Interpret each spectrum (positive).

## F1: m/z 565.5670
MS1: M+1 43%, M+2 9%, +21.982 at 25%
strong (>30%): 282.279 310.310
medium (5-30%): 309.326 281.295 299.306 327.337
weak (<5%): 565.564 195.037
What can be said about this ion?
[M+H]+ of C36H72N2O2; probably N-[2-(hexadecanoylamino)ethyl]octadecanamide, CCCCCCCCCCCCCCCCCC(=O)NCCNC(=O)CCCCCCCCCCCCCCC or a near isomer. Class: Fatty Acyls. Elutes at 1170 s.
Fragment ions: 565.564: precursor; 327.337: C20H43N2O+; 310.310: C20H40NO+; 309.326: C20H41N2+; 299.306: C18H39N2O+; 282.279: C18H36NO+; 281.295: C18H37N2+
Chance of each structure for C36H72N2O2 [M+H]+: N-[2-(hexadecanoylamino)ethyl]octadecanamide, CCCCCCCCCCCCCCCCCC(=O)NCCNC(=O)CCCCCCCCCCCCCCC: 0.73; not listed: 0.27

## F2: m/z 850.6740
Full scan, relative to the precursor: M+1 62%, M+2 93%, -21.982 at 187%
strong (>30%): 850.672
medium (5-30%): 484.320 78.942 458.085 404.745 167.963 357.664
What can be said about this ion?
Ion formula C48H93NNaO9+; adduct and structure open. Another ion of the same compound would help confirm this. Elutes at 1230 s.

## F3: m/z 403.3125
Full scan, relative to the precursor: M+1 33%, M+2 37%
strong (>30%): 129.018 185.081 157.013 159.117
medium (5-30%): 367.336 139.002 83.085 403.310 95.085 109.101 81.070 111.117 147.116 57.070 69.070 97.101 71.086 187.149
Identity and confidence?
Mass differences fit HCl to 367.336. Low-mass fragments fit 159.117 C12H15+, 157.013 C6H5O5+, 147.116 C11H15+, 111.117 C8H15+, 109.101 C8H13+, 97.101 C7H13+, 95.085 C7H11+, 83.085 C6H11+, 81.070 C6H9+, 71.086 C5H11+, 69.070 C5H9+, 57.070 C4H9+. No confident formula. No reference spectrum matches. Elutes at 1157 s.

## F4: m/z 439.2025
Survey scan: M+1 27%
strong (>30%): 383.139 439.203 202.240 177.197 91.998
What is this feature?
Tentative composition C26H32O4P+. Possibly formed in the source. Elutes at 1074 s.

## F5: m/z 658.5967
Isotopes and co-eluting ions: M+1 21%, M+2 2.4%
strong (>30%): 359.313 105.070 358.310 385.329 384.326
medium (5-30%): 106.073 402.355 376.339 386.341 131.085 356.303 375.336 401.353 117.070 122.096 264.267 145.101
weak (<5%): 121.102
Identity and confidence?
Low-mass fragments fit 145.101 C11H13+, 131.085 C10H11+, 122.096 C8H12N+, 117.070 C9H9+, 105.070 C8H9+. No confident formula. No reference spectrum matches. Elutes at 1268 s.

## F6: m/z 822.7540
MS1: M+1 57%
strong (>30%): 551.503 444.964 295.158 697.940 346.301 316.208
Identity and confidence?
Ion C51H100NO6+, likely [M+NH4]+ of C51H96O6; structure open. Elutes at 1374 s.

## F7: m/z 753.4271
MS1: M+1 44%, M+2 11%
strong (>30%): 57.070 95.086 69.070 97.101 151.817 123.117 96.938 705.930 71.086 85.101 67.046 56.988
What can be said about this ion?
Tentatively Emmyguyacin A, CCCCCC(CCCCCCCCCCCCCCCC(=O)OC1C(O)C(CO)OC(OC2OC(CO)C(O)C(O)C2O)C1O)OC(=O)C(=O)O or a related isomer (C36H64O16, [M+H]+). Elutes at 1243 s.
Fragment ions: 123.117: C9H15+; 97.101: C7H13+; 95.086: C7H11+; 85.101: C6H13+; 71.086: C5H11+; 69.070: C5H9+; 57.070: C4H9+
Chance of each structure for C36H64O16 [M+H]+: Emmyguyacin A, CCCCCC(CCCCCCCCCCCCCCCC(=O)OC1C(O)C(CO)OC(OC2OC(CO)C(O)C(O)C2O)C1O)OC(=O)C(=O)O: 0.57; not listed: 0.43

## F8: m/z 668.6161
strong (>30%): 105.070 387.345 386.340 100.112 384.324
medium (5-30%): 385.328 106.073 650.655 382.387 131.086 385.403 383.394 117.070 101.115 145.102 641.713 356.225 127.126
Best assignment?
Low-mass fragments fit 131.086 C10H11+, 117.070 C9H9+, 105.070 C8H9+, 100.112 C6H14N+. Candidate ion formulas, none certain: C41H82NO5+ 0.35. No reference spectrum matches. Elutes at 1150 s.

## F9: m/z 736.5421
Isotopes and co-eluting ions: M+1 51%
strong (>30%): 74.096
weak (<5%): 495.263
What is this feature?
Low-mass fragments fit 74.096 C4H12N+. Candidate ion formulas, none certain: C46H75NO4P+ 0.32. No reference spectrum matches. Elutes at 1070 s.

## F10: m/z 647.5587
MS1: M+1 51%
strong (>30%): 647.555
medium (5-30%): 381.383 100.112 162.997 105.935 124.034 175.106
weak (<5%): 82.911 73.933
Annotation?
Ion formula C39H76NaO5+; adduct and structure open. Another ion of the same compound would help confirm this. Elutes at 1267 s.

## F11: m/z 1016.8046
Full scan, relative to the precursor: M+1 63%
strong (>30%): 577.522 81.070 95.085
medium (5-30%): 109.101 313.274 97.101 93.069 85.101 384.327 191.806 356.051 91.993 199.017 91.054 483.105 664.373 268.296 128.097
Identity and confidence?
Low-mass fragments fit 109.101 C8H13+, 97.101 C7H13+, 95.085 C7H11+, 93.069 C7H9+, 91.054 C7H7+, 85.101 C6H13+, 81.070 C6H9+. Possible markers: 91.054 (benzyl or tropylium). No confident formula. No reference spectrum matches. Elutes at 1373 s.

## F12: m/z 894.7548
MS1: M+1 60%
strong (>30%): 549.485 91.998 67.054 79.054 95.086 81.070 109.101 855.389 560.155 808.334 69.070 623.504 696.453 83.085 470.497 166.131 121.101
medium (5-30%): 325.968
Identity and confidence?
Tentative composition C57H100NO6+. Elutes at 1352 s.
Fragment ions: 623.504: C41H67O4+; 549.485: C35H65O4+; 121.101: C9H13+; 109.101: C8H13+; 95.086: C7H11+; 83.085: C6H11+; 81.070: C6H9+; 79.054: C6H7+; 69.070: C5H9+; 67.054: C5H7+

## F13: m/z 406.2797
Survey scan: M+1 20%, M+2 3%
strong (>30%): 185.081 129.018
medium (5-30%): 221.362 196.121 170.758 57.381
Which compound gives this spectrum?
Ion C20H40NO7+, likely [M+NH4]+ of C20H36O7; structure open. Class: Carboxylic acids and derivatives. This scan alone may not settle the call. Elutes at 1354 s.
Fragment ions: 185.081: C9H13O4+; 129.018: C5H5O4+
Chance of each structure for C20H36O7 [M+NH4]+: CCCCCCOC(=O)C(O)(CC(=O)OCCCC)CC(=O)OCCCC: 0.25; CCCCCCOC(=O)CC(O)(CC(=O)OCCCC)C(=O)OCCCC (in silico): 0.13; tributyl 2-ethoxypropane-1,2,3-tricarboxylate, CCCCOC(=O)CC(CC(=O)OCCCC)(OCC)C(=O)OCCCC: 0.03; not listed: 0.59

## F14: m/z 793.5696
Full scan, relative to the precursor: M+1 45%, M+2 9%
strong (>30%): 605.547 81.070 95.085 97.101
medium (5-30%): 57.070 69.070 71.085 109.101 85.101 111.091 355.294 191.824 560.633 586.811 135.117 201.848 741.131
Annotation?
Tentatively the lipid PS 35:1 (C41H78NO10P, [M+NH4]+). This scan alone may not settle the call. Elutes at 1135 s.
Fragment ions: 355.294: C20H39N2O3+; 135.117: C10H15+; 111.091: C6H11N2+; 109.101: C8H13+; 97.101: C7H13+; 95.085: C7H11+; 85.101: C6H13+; 81.070: C6H9+; 71.085: C5H11+; 69.070: C5H9+; 57.070: C4H9+

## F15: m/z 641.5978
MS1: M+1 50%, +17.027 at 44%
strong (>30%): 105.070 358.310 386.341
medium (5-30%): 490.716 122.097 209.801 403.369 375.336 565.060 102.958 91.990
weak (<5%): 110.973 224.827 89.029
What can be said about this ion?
Ion C42H77N2O2+, likely [M+H]+ of C42H76N2O2; structure open. Elutes at 1190 s.
Fragment ions: 403.369: C26H47N2O+; 386.341: C26H44NO+; 375.336: C24H43N2O+; 358.310: C24H40NO+; 122.097: C8H12N+; 105.070: C8H9+
Chance of each structure for C42H76N2O2 [M+H]+: CCCCCCCCCCCCCCCCCC(=O)NCc1cccc(CNC(=O)CCCCCCCCCCCCCCC)c1 (in silico): 0.21; not listed: 0.79

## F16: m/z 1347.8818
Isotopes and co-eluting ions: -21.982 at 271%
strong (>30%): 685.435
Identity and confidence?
Ion formula C84H126NaO8P2+; adduct and structure open. Another ion of the same compound would help confirm this. Some main peaks are unassigned, so the spectrum may be mixed. Elutes at 1073 s.

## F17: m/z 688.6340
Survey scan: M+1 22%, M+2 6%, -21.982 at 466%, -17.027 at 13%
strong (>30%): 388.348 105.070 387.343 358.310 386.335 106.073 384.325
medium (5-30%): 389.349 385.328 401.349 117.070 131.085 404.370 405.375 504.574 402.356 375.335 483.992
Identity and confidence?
Low-mass fragments fit 131.085 C10H11+, 117.070 C9H9+, 105.070 C8H9+. No confident formula. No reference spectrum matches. Elutes at 1350 s.

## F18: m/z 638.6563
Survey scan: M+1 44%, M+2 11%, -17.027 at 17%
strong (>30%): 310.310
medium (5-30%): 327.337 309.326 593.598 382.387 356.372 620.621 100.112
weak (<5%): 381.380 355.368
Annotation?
Low-mass fragments fit 100.112 C6H14N+. Candidate ion formulas, none certain: C40H84N3O2+ 0.32. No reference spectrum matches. Elutes at 1218 s.

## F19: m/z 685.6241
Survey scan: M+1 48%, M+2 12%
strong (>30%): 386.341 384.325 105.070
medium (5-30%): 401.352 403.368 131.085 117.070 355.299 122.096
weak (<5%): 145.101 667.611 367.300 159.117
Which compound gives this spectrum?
Tentative composition C44H81N2O3+. Elutes at 1068 s.
Fragment ions: 403.368: C26H47N2O+; 401.352: C26H45N2O+; 386.341: C26H44NO+; 384.325: C26H42NO+; 355.299: C25H39O+; 145.101: C11H13+; 131.085: C10H11+; 122.096: C8H12N+; 117.070: C9H9+; 105.070: C8H9+
Chance of each structure for C44H80N2O3 [M+H]+: CCCCCCCCCCCCCCCCCC(=O)NCc1cccc(CNC(=O)CCCCCCCCCCC(O)CCCCCC)c1: 0.15; CCCCCCCCCCCCCCCCCC(=O)NCc1ccc(CNC(=O)CCCCCCCCCCC(O)CCCCCC)cc1 (in silico): 0.04; not listed: 0.81

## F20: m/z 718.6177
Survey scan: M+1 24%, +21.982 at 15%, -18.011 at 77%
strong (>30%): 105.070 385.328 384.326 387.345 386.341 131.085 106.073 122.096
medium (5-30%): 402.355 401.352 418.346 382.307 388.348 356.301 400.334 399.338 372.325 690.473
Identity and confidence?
Low-mass fragments fit 131.085 C10H11+, 122.096 C8H12N+, 105.070 C8H9+. No confident formula. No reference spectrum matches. Elutes at 1136 s.

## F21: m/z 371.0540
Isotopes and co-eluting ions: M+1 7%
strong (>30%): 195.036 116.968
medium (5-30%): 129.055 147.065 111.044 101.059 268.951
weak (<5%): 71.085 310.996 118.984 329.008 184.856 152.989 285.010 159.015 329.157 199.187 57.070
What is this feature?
Reads as metal adduct ion. Elutes at 1246 s.

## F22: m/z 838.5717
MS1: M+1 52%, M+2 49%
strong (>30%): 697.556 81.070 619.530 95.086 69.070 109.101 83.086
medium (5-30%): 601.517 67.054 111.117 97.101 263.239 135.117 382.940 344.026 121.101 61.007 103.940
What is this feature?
Low-mass fragments fit 135.117 C10H15+, 121.101 C9H13+, 111.117 C8H15+, 109.101 C8H13+, 97.101 C7H13+, 95.086 C7H11+, 83.086 C6H11+, 81.070 C6H9+, 69.070 C5H9+, 67.054 C5H7+. No confident formula. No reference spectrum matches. Elutes at 1100 s.

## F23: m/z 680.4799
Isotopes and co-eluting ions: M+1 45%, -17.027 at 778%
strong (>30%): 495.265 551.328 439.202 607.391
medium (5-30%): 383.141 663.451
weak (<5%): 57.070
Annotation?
[M+NH4]+ of C42H63O4P, probably Tris(2,4-di-tert-butylphenyl)phosphate, CC(C)(C)c1ccc(OP(=O)(Oc2ccc(C(C)(C)C)cc2C(C)(C)C)Oc2ccc(C(C)(C)C)cc2C(C)(C)C)c(C(C)(C)C)c1. Class: Organic phosphoric acids and derivatives. Elutes at 1074 s.
Fragment ions: 663.451: C42H64O4P+ (loss of NH3); 607.391: C38H56O4P+ (loss of C4H11N); 551.328: C34H48O4P+; 495.265: C30H40O4P+; 439.202: C26H32O4P+; 383.141: C22H24O4P+; 57.070: C4H9+ from *C(C)(C)C
Chance of each structure for C42H63O4P [M+NH4]+: Tris(2,4-di-tert-butylphenyl)phosphate, CC(C)(C)c1ccc(OP(=O)(Oc2ccc(C(C)(C)C)cc2C(C)(C)C)Oc2ccc(C(C)(C)C)cc2C(C)(C)C)c(C(C)(C)C)c1: 0.84; not listed: 0.16

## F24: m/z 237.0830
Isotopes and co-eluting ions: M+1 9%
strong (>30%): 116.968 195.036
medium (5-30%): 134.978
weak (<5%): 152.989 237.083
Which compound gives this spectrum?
Reads as calcium adduct ion (CaC8H21O3S+). Elutes at 1225 s.

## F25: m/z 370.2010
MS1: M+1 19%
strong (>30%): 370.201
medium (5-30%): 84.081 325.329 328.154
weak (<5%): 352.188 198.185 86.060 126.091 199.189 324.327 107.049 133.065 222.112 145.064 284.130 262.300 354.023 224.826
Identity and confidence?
Ion formula C22H28NO4+; adduct and structure open. This scan alone may not settle the call. Elutes at 1135 s.
Fragment ions: 370.201: precursor; 328.154: C19H22NO4+ (loss of C3H6); 222.112: C12H16NO3+; 145.064: C10H9O+; 133.065: C9H9O+; 126.091: C7H12NO+; 107.049: C7H7O+; 86.060: C4H8NO+; 84.081: C5H10N+

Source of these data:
Organism or sample type: Homo sapiens
Instrument: Thermo Q Exactive Orbitrap
Run details: material: lung cancer cells; time: 24 hours; strain: A549; treatment: 13C3 serine tracer; genotype: wild type; method: reversed phase C30, positive mode
Dataset: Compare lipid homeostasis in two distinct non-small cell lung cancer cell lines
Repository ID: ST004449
